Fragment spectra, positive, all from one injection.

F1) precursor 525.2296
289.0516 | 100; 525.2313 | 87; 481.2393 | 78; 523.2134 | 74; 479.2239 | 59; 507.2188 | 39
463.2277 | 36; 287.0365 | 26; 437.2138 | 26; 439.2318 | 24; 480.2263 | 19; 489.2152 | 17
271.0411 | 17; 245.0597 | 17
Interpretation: Ion C24H38NaO11+, likely [M+Na]+ of C24H38O11; structure open. A better scan would help confirm this. (p = 0.91). Eluted at 265 s.
Peaks:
- 439.2318: C23H35O8+
- 463.2277: C23H36NaO8+
- 479.2239: C23H36NaO9+
- 481.2393: C23H38NaO9+
- 507.2188: C24H36NaO10+
- 525.2313: C24H38NaO11+ precursor

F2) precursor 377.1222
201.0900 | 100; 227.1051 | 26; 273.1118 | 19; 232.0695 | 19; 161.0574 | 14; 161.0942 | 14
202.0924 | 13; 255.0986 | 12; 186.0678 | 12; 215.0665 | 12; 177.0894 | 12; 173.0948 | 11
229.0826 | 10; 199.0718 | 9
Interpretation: Ion C19H21O8+, likely [M+H]+ of C19H20O8; structure open. (p = 0.76). Eluted at 267 s.
Peaks:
- 161.0574: C10H9O2+
- 161.0942: C11H13O+
- 173.0948: C12H13O+
- 177.0894: C11H13O2+
- 199.0718: C13H11O2+
- 201.0900: C13H13O2+
- 215.0665: C13H11O3+
- 227.1051: C15H15O2+
- 229.0826: C14H13O3+
- 255.0986: C16H15O3+
- 273.1118: C16H17O4+

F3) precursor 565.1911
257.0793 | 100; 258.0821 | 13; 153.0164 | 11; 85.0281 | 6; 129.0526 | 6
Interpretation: [M+H]+ of C27H32O13; a weak lead is CC1OC(OCC2OC(Oc3cc(O)c4c(c3)OC(c3ccccc3)CC4=O)C(O)C(O)C2O)C(O)C(O)C1O or something close to it. Likely class: Flavonoids. (p = 0.52). Eluted at 269 s.
Peaks:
- 85.0281: C4H5O2+
- 129.0526: C6H9O3+
- 153.0164: C7H5O4+
- 257.0793: C15H13O4+
Chance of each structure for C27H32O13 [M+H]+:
- 24% CC1OC(OCC2OC(Oc3cc(O)c4c(c3)OC(c3ccccc3)CC4=O)C(O)C(O)C2O)C(O)C(O)C1O
- 17% Pinocembrin 7-rhamnosylglucoside, CC1OC(OC2C(Oc3cc(O)c4c(c3)OC(c3ccccc3)CC4=O)OC(CO)C(O)C2O)C(O)C(O)C1O
- 4% CC1OC(OC2C(O)C(CO)OC(Oc3cc(O)c4c(c3)OC(c3ccccc3)CC4=O)C2O)C(O)C(O)C1O
- 55% other

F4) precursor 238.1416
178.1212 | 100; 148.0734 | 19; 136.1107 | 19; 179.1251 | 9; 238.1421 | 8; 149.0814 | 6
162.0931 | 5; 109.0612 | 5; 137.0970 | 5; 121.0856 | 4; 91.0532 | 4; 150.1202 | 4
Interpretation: Ion C13H20NO3+, likely [M+H]+ of C13H19NO3; structure open. (p = 0.84). Eluted at 329 s.
Peaks:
- 91.0532: C7H7+
- 121.0856: C5H13O3+
- 136.1107: C9H14N+
- 148.0734: C9H10NO+
- 178.1212: C11H16NO+
- 238.1421: C13H20NO3+ precursor

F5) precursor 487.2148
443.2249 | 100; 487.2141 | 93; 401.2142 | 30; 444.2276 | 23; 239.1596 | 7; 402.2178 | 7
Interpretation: Ion C21H36NaO11+, likely [M+Na]+ of C21H36O11; structure open. Another ion of the same compound would help confirm this. (p = 0.82). Eluted at 331 s.
Peaks:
- 443.2249: C20H36NaO9+
- 487.2141: C21H36NaO11+ precursor

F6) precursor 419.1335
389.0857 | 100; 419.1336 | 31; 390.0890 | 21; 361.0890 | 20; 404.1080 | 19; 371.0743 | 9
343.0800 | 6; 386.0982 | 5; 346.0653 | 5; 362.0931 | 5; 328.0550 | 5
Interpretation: [M+H]+ of C21H22O9; a weak lead is 7-Hydroxy-3,3',4',5,6,8-hexamethoxyflavone, COc1ccc(-c2oc3c(OC)c(O)c(OC)c(OC)c3c(=O)c2OC)cc1OC or something close to it. (p = 0.53). Eluted at 361 s.
Peaks:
- 343.0800: C18H15O7+
- 361.0890: C18H17O8+
- 371.0743: C19H15O8+
- 389.0857: C19H17O9+
- 419.1336: C21H23O9+ precursor
Chance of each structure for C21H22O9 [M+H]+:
- 30% COc1ccc(-c2oc3c(OC)c(OC)c(OC)c(O)c3c(=O)c2OC)cc1OC
- 7% Natsudaidain, COc1ccc(-c2oc3c(OC)c(OC)c(OC)c(OC)c3c(=O)c2O)cc1OC
- 5% 7-Hydroxy-3,3',4',5,6,8-hexamethoxyflavone, COc1ccc(-c2oc3c(OC)c(O)c(OC)c(OC)c3c(=O)c2OC)cc1OC
- 3% Gardenin A, COc1cc(-c2cc(=O)c3c(O)c(OC)c(OC)c(OC)c3o2)cc(OC)c1OC
- 55% other

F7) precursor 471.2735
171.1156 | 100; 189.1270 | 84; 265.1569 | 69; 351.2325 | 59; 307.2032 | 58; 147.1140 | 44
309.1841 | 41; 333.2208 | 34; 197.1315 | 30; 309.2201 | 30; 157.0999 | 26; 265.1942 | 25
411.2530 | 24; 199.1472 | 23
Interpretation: Ion C28H39O6+, likely [M+H]+ of C28H38O6; structure open. (p = 0.89). Eluted at 430 s.
Peaks:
- 147.1140: C11H15+
- 157.0999: C12H13+
- 171.1156: C13H15+
- 189.1270: C13H17O+
- 197.1315: C15H17+
- 199.1472: C15H19+
- 265.1569: C19H21O+
- 265.1942: C20H25+
- 307.2032: C22H27O+
- 309.1841: C21H25O2+
- 309.2201: C22H29O+
- 333.2208: C24H29O+
- 351.2325: C24H31O2+
- 411.2530: C26H35O4+

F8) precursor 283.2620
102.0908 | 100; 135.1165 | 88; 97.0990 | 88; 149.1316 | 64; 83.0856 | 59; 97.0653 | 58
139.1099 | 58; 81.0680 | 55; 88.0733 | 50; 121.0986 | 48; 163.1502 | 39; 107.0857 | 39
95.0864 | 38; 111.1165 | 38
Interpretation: Ion formula C18H35O2+; adduct and structure open. (p = 1.00). Eluted at 541 s.
Peaks:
- 81.0680: C6H9+
- 83.0856: C6H11+
- 97.0653: C6H9O+
- 97.0990: C7H13+
- 107.0857: C8H11+
- 111.1165: C8H15+
- 121.0986: C9H13+
- 135.1165: C10H15+
- 139.1099: C9H15O+
- 149.1316: C11H17+

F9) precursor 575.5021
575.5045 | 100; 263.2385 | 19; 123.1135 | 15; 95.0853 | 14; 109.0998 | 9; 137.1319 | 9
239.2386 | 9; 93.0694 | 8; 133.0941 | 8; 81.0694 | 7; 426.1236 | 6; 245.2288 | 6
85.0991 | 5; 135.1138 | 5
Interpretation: Best ion formula, uncertain: C37H67O4+. The call may need more than this one scan. Eluted at 580 s.

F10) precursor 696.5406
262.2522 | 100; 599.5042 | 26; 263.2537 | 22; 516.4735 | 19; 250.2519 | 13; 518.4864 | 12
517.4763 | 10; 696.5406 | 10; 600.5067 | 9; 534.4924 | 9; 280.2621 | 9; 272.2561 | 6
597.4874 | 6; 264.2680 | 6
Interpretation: Tentatively the lipid HexCer 34:3;O2 (C40H73NO8, [M+H]+). (p = 0.63). Eluted at 597 s.
Peaks:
- 250.2519: C17H32N+
- 262.2522: C18H32N+
- 264.2680: C18H34N+
- 272.2561: C16H34NO2+
- 280.2621: C18H34NO+
- 516.4735: C34H62NO2+
- 518.4864: C34H64NO2+
- 597.4874: C39H65O4+
- 696.5406: C40H74NO8+ precursor

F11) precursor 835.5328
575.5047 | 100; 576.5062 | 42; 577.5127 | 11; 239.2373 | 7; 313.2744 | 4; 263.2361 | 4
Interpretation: Ion formula C43H80O13P+; adduct and structure open. Eluted at 616 s.

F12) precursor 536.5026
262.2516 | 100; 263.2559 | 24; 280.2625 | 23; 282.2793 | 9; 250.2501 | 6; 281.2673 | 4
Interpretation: Tentatively the lipid Cer 34:2;O2 (C34H65NO3, [M+H]+). (p = 0.54). Eluted at 661 s.
Peaks:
- 250.2501: C17H32N+
- 262.2516: C18H32N+
- 280.2625: C18H34NO+
- 282.2793: C18H36NO+

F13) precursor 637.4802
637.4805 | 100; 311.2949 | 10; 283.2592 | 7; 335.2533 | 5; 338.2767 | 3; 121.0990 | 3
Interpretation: Best ion formula, uncertain: C41H65O5+. Eluted at 672 s.
Peaks:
- 121.0990: C9H13+
- 283.2592: C18H35O2+
- 311.2949: C20H39O2+
- 335.2533: C21H35O3+
- 637.4805: C41H65O5+ precursor

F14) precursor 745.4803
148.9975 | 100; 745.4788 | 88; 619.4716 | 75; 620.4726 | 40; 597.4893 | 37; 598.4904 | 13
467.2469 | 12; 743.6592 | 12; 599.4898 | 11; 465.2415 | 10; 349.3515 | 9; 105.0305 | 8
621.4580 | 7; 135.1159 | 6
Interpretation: Ion C41H71NaO8P+, likely [M+Na]+ of C41H71O8P; structure open. Eluted at 675 s.

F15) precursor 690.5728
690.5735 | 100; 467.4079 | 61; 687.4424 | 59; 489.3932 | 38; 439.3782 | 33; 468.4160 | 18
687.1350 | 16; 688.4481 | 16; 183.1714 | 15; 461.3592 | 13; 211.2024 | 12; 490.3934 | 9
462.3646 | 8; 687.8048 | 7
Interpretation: Best ion formula, uncertain: C41H78NaO6+. Eluted at 710 s.

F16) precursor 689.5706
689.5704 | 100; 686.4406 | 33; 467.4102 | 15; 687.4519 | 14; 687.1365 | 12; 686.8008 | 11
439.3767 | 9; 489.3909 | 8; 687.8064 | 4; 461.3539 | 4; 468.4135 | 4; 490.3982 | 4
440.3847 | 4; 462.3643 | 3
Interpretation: Ion formula C41H78NaO6+; adduct and structure open. Eluted at 713 s.

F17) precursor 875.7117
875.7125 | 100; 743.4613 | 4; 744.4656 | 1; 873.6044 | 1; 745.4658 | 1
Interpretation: Best ion formula, uncertain: C57H95O6+. Another ion of the same compound would help confirm this. Eluted at 778 s.

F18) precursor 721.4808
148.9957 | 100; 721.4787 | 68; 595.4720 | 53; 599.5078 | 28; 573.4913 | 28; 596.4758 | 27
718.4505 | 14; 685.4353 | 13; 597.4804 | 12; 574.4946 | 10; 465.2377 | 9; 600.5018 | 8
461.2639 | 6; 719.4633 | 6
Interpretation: Ion C39H71NaO8P+, likely [M+Na]+ of C39H71O8P; structure open. Eluted at 782 s.

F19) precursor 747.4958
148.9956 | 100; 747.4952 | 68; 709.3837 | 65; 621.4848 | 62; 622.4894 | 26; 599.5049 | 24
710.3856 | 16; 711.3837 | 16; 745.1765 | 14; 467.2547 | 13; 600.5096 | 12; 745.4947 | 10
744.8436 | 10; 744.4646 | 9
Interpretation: CCCCCC=CCC=CCCCCCCCC(=O)OCC(COP(=O)(O)OCC)OC(=O)CCCCCCCC=CCC=CCCCCC or a close isomer (C41H73O8P, [M+Na]+). Eluted at 784 s.

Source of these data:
Source given for the study: food metagenome
Mass spectrometer: maXis
Preparation in this study: Standard ethanol extraction of food; C18 reversed-phase UHPLC, Bruker maXis Impact QTOF, positive polarity LC-MS/MS.
Extract: ethanol
Method: C18 UHPLC, positive mode, maXis Impact
Material: Orange_peel
Title: GFOP - Food - plate26 fruit/veg mixed
